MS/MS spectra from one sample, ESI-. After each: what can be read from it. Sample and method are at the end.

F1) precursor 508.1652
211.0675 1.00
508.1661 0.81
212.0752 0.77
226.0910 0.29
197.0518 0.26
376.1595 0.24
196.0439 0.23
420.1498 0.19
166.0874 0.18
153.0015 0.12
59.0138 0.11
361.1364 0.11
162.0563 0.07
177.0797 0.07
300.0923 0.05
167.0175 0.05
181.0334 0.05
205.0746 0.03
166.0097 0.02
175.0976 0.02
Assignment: Tentative composition C25H26N5O5S-. (p = 0.75). Energy setting: 27.5.
Peaks:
- 59.0138 C2H3O2-
- 153.0015 C7H5O2S-
- 162.0563 C9H8NO2-
- 166.0874 C9H12NO2-
- 167.0175 C8H7O2S-
- 181.0334 C9H9O2S-
- 196.0439 C9H10NO2S-
- 197.0518 C9H11NO2S-•
- 211.0675 C10H13NO2S-•
- 212.0752 C10H14NO2S-
- 226.0910 C11H16NO2S-
- 420.1498 C22H22N5O2S- (C3H4O3 lost)
- 508.1661 precursor

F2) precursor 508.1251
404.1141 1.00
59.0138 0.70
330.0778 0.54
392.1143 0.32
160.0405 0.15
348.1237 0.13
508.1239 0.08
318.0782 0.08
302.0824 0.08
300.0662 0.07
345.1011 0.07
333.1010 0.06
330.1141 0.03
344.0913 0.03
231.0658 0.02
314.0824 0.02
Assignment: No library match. Ranked ion formulas (unconfirmed): C26H22NO10- (96% of fragment height). Top candidate: [M-H]- of C26H23NO10. Under C26H22NO10-: assigned ions: 404.1141 C23H18NO6-, 392.1143 C22H18NO6-, 348.1237 C21H18NO4-, 330.0778 C20H12NO4-, 318.0782 C19H12NO4-, 302.0824 C19H12NO3-, 300.0662 C19H10NO3-, 160.0405 C9H6NO2-, 59.0138 C2H3O2-. Energy setting: 27.5.

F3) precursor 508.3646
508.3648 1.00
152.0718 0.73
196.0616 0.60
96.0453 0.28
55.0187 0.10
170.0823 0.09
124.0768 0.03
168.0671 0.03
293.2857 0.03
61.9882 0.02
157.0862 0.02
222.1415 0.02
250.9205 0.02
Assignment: C29H50NO6-; most likely C29H51NO6 as [M-H]-. No structure assigned. (p = 0.71). Energy setting: 27.5.
Peaks:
- 55.0187 C3H3O-
- 96.0453 C5H6NO-
- 124.0768 C7H10NO-
- 152.0718 C8H10NO2-
- 170.0823 C8H12NO3-
- 196.0616 C9H10NO4-
- 508.3648 precursor

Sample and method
Source given for the study: Coptis chinensis
Mass spectrometer: Q Exactive
Project: Reference metabolome of Coptis chinensis, several tissues, redundant spectra removed
